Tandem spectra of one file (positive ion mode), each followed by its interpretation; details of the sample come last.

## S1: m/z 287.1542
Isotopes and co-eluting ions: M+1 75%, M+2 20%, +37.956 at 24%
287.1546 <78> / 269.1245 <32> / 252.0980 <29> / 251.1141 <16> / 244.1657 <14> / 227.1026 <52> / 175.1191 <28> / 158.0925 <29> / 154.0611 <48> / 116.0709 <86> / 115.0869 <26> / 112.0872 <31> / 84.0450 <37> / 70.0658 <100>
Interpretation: C11H20N5O4+; most likely C11H19N5O4 as [M+H]+. No structure assigned. Class: Carboxylic acids and derivatives. What was isolated is the M+1 isotope of that ion. Estimated probability 0.80. Retention 9.7 min. Collision energy 35.

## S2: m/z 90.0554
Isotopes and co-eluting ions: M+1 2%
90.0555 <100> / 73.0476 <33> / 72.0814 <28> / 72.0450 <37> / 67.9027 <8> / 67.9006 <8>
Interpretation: The ion is C3H8NO2+. Retention 9.7 min. Collision energy 35.

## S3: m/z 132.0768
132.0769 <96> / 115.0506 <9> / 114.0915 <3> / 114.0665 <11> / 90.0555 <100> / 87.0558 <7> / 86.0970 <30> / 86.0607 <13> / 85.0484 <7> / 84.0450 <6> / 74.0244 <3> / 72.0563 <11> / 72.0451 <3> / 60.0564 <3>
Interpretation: Likely Creatine, CN(CC(=O)O)C(=N)N (C4H9N3O2, [M+H]+). Class: Carboxylic acids and derivatives. Estimated probability 0.86. Retention 9.7 min. Collision energy 35.
Annotated peaks: m/z 87.0558 C3H7N2O+ (CH3NO lost); m/z 90.0555 C3H8NO2+ (CH2N2 lost); m/z 114.0665 C4H8N3O+ (H2O lost); m/z 115.0506 C4H7N2O2+ (NH3 lost); m/z 132.0769 C4H10N3O2+ (precursor)
Structure candidates for C4H9N3O2 [M+H]+, most likely first: 86% Creatine, CN(CC(=O)O)C(=N)N; 14% none of these

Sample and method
Source: Bacteroides thetaiotaomicron
Instrument: Thermo Q-Exactive HF
This injection: method: HILIC-HRMS; treatment: 13C-labelled inulin tracer; material: microbial cells; strain: ATCC 29148; time: 24 h; sample source: Bacteroides thetaiotaomicron cells
Data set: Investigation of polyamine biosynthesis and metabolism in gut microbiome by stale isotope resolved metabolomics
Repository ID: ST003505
